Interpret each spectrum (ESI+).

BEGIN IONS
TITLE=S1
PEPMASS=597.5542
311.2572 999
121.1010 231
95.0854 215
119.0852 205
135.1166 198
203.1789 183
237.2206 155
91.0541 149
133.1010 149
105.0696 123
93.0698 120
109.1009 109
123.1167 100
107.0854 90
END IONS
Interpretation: By mass alone: 135.1166 C10H15+, 133.1010 C10H13+, 123.1167 C9H15+, 121.1010 C9H13+, 119.0852 C9H11+, 109.1009 C8H13+, 107.0854 C8H11+, 105.0696 C8H9+, 95.0854 C7H11+, 93.0698 C7H9+, 91.0541 C7H7+. No confident formula. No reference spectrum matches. Retention time: 65.6 min.

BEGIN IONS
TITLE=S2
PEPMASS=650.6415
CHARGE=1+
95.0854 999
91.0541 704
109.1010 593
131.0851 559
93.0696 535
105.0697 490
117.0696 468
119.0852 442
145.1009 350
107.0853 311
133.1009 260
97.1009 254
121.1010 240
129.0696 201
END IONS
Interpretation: Best ion formula, uncertain: C42H84NO3+. This ion alone may not settle the call. Confidence 0.68. Retention time: 65.7 min.
Fragment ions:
- 91.0541: C7H7+
- 93.0696: C7H9+
- 95.0854: C7H11+
- 97.1009: C7H13+
- 105.0697: C8H9+
- 107.0853: C8H11+
- 109.1010: C8H13+
- 117.0696: C9H9+
- 119.0852: C9H11+
- 121.1010: C9H13+
- 129.0696: C10H9+
- 131.0851: C10H11+
- 133.1009: C10H13+
- 145.1009: C11H13+

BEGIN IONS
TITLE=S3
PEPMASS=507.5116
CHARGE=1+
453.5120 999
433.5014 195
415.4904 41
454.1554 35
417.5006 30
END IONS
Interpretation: Best ion formula, uncertain: C34H67O2+. A better scan would help confirm this. Some main peaks are unassigned, so the spectrum may be mixed. Retention time: 65.8 min.

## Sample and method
Sample origin: Mus musculus
Mass spectrometer: LTQ Orbitrap Velos
This injection: time: 6 days; extract: MPLEx chloroform/methanol, lipid phase; treatment: mock (PBS); material: brain cortex; method: LC-MS/MS lipidomics, positive mode, C18 150 mm; strain: C57BL/6J
Study: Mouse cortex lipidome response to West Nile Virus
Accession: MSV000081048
